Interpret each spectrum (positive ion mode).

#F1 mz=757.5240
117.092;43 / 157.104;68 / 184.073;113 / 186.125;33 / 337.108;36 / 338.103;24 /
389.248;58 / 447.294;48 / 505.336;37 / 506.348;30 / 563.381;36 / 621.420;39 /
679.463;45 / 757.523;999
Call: Ion formula probably C42H75N2NaO6P+. Another ion of the same compound would help confirm this. Estimated probability 0.87. Retention 565 s.
Peak assignments: 117.092 = C6H13O2+; 157.104 = C12H13+; 186.125 = C11H17NNa+; 757.523 = C42H75N2NaO6P+ precursor

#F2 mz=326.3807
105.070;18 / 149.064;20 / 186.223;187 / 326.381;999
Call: Likely Didecyl-dimethylammonium, CCCCCCCCCC[N+](C)(C)CCCCCCCCCC or a close isomer (C22H48N, [M]+). Estimated probability 0.86. Retention 475 s.
Ranked candidates for C22H48N [M]+: Didecyl-dimethylammonium, CCCCCCCCCC[N+](C)(C)CCCCCCCCCC (86%); none of these (14%)
Peak assignments: 186.223 = C12H28N+; 326.381 = C22H48N+ precursor

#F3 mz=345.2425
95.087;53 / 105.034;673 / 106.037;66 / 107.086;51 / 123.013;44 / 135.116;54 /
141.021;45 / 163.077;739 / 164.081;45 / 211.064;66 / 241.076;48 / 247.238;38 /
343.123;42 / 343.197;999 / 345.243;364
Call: Ion formula probably C22H33O3+. Estimated probability 0.75. Retention 483 s.
Peak assignments: 95.087 = C7H11+; 105.034 = C7H5O+; 107.086 = C8H11+; 135.116 = C10H15+; 163.077 = C10H11O2+; 345.243 = C22H33O3+ precursor

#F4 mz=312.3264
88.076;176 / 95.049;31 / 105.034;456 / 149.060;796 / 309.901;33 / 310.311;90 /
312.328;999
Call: The ion is C20H42NO+. This scan alone may not settle the call. Retention 535 s.

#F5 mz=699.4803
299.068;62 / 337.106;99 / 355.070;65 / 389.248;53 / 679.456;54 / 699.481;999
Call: A weak lead: PC 30:4, C38H68NO8P, [M+H]+. The selected precursor is its M+1 isotope peak. Estimated probability 0.55. Retention 546 s.

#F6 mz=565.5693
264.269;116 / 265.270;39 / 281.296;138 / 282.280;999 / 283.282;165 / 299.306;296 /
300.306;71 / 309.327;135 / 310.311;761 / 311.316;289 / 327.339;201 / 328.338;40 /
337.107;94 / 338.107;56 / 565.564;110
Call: Likely N-[2-(hexadecanoylamino)ethyl]octadecanamide, CCCCCCCCCCCCCCCCCC(=O)NCCNC(=O)CCCCCCCCCCCCCCC or a close isomer (C36H72N2O2, [M+H]+). Class: Fatty Acyls. Estimated probability 0.73. Retention 564 s.
Ranked candidates for C36H72N2O2 [M+H]+: N-[2-(hexadecanoylamino)ethyl]octadecanamide, CCCCCCCCCCCCCCCCCC(=O)NCCNC(=O)CCCCCCCCCCCCCCC (73%); none of these (27%)
Peak assignments: 264.269 = C18H34N+; 281.296 = C18H37N2+; 282.280 = C18H36NO+; 299.306 = C18H39N2O+; 309.327 = C20H41N2+; 310.311 = C20H40NO+; 327.339 = C20H43N2O+; 565.564 = C36H73N2O2+ precursor

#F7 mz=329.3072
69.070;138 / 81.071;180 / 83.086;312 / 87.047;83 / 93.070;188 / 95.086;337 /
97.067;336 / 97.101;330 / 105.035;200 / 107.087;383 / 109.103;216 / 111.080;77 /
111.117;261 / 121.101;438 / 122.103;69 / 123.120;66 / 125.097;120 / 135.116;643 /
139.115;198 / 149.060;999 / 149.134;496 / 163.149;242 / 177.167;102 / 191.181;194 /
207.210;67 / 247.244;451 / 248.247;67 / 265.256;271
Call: Ion formula probably C20H41O3+. Estimated probability 0.81. Retention 510 s.
Peak assignments: 69.070 = C5H9+; 81.071 = C6H9+; 83.086 = C6H11+; 93.070 = C7H9+; 95.086 = C7H11+; 97.067 = C6H9O+; 97.101 = C7H13+; 107.087 = C8H11+; 109.103 = C8H13+; 111.080 = C7H11O+; 111.117 = C8H15+; 121.101 = C9H13+; 125.097 = C8H13O+; 135.116 = C10H15+; 149.134 = C11H17+; 163.149 = C12H19+; 177.167 = C13H21+; 247.244 = C18H31+ loss of C2H10O3; 265.256 = C18H33O+ loss of C2H8O2

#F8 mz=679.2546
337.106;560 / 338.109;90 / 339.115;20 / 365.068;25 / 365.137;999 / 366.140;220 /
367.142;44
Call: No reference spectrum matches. Candidate ion formulas, none certain: C40H39O10+ 0.14. Retention 530 s.

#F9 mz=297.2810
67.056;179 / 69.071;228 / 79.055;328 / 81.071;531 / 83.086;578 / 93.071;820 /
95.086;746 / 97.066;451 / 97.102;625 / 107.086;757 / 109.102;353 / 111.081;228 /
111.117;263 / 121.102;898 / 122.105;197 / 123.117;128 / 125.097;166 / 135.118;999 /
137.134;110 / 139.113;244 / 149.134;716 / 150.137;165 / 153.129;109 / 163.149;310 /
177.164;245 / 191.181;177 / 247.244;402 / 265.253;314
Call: C19H37O2+; most likely C19H36O2 as [M+H]+. No structure assigned. Class: Fatty Acyls. Estimated probability 0.83. Retention 489 s.
Peak assignments: 67.056 = C5H7+; 69.071 = C5H9+; 79.055 = C6H7+; 81.071 = C6H9+; 83.086 = C6H11+; 93.071 = C7H9+; 95.086 = C7H11+; 97.066 = C6H9O+; 97.102 = C7H13+; 107.086 = C8H11+; 109.102 = C8H13+; 111.081 = C7H11O+; 111.117 = C8H15+; 121.102 = C9H13+; 123.117 = C9H15+; 125.097 = C8H13O+; 135.118 = C10H15+; 137.134 = C10H17+; 139.113 = C9H15O+; 149.134 = C11H17+; 153.129 = C10H17O+; 163.149 = C12H19+; 247.244 = C18H31+ loss of CH6O2; 265.253 = C18H33O+ loss of CH4O

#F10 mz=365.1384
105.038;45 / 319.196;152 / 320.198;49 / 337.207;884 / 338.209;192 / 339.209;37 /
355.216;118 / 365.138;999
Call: The ion is C20H22NaO5+. This scan alone may not settle the call. Some main peaks are unassigned, so the spectrum may be mixed. Retention 486 s.

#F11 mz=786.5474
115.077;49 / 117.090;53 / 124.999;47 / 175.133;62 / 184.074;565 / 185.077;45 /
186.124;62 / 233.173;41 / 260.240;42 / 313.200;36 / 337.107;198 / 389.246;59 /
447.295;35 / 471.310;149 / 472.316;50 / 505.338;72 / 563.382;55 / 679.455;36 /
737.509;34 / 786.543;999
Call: Ion formula probably C44H78NNaO7P+. Another ion of the same compound would help confirm this. Estimated probability 0.76. Retention 576 s.
Peak assignments: 115.077 = C6H11O2+; 117.090 = C6H13O2+; 175.133 = C9H19O3+; 186.124 = C11H17NNa+; 233.173 = C12H25O4+; 260.240 = C18H30N+; 786.543 = C44H78NNaO7P+ precursor

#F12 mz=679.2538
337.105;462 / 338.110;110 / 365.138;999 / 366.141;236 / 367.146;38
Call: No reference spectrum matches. Candidate ion formulas, none certain: C40H39O10+ 0.17. Retention 529 s.

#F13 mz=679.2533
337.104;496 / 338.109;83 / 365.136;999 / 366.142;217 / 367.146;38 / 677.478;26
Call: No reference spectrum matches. Candidate ion formulas, none certain: C40H39O10+ 0.15. Retention 594 s.

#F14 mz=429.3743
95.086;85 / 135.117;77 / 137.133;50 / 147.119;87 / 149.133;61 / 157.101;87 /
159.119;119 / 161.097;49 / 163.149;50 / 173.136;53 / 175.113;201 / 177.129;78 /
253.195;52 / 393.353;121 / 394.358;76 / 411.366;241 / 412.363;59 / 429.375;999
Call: Tentatively CCC(CCC(C)C1CCC2C3C(=O)C=C4CC(O)CCC4(C)C3CCC12C)C(C)C or a related isomer (C29H48O2, [M+H]+). Class: Steroids and steroid derivatives. Estimated probability 0.51. Retention 564 s.
Ranked candidates for C29H48O2 [M+H]+: CCC(CCC(C)C1CCC2C3C(=O)C=C4CC(O)CCC4(C)C3CCC12C)C(C)C (35%); CCC(CCC(C)C1CCC2C3C(C=O)=C4CC(O)CCC4(C)C3CCC12C)C(C)C (7%); Stigmastane-3,6-dione, CCC(CCC(C)C1CCC2C3CC(=O)C4CC(=O)CCC4(C)C3CCC12C)C(C)C (5%); none of these (53%)
Peak assignments: 95.086 = C7H11+; 135.117 = C10H15+; 137.133 = C10H17+; 147.119 = C11H15+; 149.133 = C11H17+; 157.101 = C12H13+; 159.119 = C12H15+; 161.097 = C11H13O+; 163.149 = C12H19+; 175.113 = C12H15O+; 177.129 = C12H17O+; 393.353 = C29H45+ loss of 2 H2O; 411.366 = C29H47O+ loss of H2O; 429.375 = C29H49O2+ precursor

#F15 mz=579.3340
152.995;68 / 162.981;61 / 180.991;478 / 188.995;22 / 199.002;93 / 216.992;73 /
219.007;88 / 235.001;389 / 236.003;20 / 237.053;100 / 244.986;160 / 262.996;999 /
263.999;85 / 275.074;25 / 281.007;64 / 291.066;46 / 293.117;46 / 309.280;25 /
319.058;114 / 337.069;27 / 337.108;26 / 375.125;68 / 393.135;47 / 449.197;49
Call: C28H52O10P+; most likely C28H51O10P as [M+H]+. No structure assigned. This scan alone may not settle the call. Estimated probability 0.71. Retention 496 s.
Ranked candidates for C28H51O10P [M+H]+: CCCCOC(=O)CC(C(=O)OCCCC)P(=O)(OCCCC)C(CC(=O)OCCCC)C(=O)OCCCC (in silico) (11%); none of these (89%)
Peak assignments: 152.995 = C3H6O5P+; 162.981 = C4H4O5P+; 180.991 = C4H6O6P+; 216.992 = C7H6O6P+; 244.986 = C8H6O7P+; 393.135 = C16H26O9P+; 449.197 = C20H34O9P+

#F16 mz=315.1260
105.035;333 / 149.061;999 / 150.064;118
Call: Likely Diethylene glycol dibenzoate, O=C(OCCOCCOC(=O)c1ccccc1)c1ccccc1 or a close isomer (C18H18O5, [M+H]+). Estimated probability 0.89. Retention 473 s.
Ranked candidates for C18H18O5 [M+H]+: Diethylene glycol dibenzoate, O=C(OCCOCCOC(=O)c1ccccc1)c1ccccc1 (45%); none of these (55%)
Peak assignments: 105.035 = C7H5O+; 149.061 = C9H9O2+

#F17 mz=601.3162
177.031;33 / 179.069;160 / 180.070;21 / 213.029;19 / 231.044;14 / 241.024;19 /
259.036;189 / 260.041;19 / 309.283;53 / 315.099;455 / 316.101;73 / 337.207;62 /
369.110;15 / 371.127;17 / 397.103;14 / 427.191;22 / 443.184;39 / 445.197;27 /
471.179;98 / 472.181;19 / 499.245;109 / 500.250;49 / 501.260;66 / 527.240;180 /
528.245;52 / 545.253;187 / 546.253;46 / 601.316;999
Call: C28H51NaO10P+; most likely C28H51O10P as [M+Na]+. No structure assigned. This scan alone may not settle the call. Estimated probability 0.77. Retention 494 s.
Peak assignments: 213.029 = C7H11NaO4P+; 309.283 = C20H37O2+; 443.184 = C19H33NaO8P+; 471.179 = C20H33NaO9P+; 527.240 = C24H41NaO9P+ loss of C4H10O; 545.253 = C24H43NaO10P+ loss of C4H8; 601.316 = C28H51NaO10P+ precursor

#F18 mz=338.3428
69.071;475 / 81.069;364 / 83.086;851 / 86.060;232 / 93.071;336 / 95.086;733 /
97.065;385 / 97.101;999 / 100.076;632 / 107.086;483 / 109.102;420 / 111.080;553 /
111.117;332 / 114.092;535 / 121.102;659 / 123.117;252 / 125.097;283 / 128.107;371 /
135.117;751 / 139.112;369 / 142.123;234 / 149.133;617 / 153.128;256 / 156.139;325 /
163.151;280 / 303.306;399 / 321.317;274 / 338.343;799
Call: C22H44NO+; most likely C22H43NO as [M+H]+. No structure assigned. Estimated probability 0.97. Retention 554 s.
Peak assignments: 69.071 = C5H9+; 81.069 = C6H9+; 83.086 = C6H11+; 86.060 = C4H8NO+; 93.071 = C7H9+; 95.086 = C7H11+; 97.065 = C6H9O+; 97.101 = C7H13+; 100.076 = C5H10NO+; 107.086 = C8H11+; 109.102 = C8H13+; 111.080 = C7H11O+; 111.117 = C8H15+; 114.092 = C6H12NO+; 121.102 = C9H13+; 123.117 = C9H15+; 125.097 = C8H13O+; 128.107 = C7H14NO+; 135.117 = C10H15+; 139.112 = C9H15O+; 142.123 = C8H16NO+; 149.133 = C11H17+; 153.128 = C10H17O+; 156.139 = C9H18NO+; 303.306 = C22H39+ loss of H2O + NH3; 321.317 = C22H41O+ loss of NH3; 338.343 = C22H44NO+ precursor

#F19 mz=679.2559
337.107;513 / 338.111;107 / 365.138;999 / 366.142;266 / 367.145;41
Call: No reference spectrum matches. Candidate ion formulas, none certain: C40H39O10+ 0.14. Retention 498 s.

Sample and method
Organism or sample type: Homo sapiens
Instrument: maXis
Preparation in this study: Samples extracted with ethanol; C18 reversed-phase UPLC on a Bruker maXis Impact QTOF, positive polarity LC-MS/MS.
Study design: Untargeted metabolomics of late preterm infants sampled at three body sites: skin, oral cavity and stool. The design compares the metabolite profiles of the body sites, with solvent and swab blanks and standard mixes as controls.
Method: C18 RP-UPLC maXis Impact positive mode
Material: feces
Clinical group: healthy late preterm infant
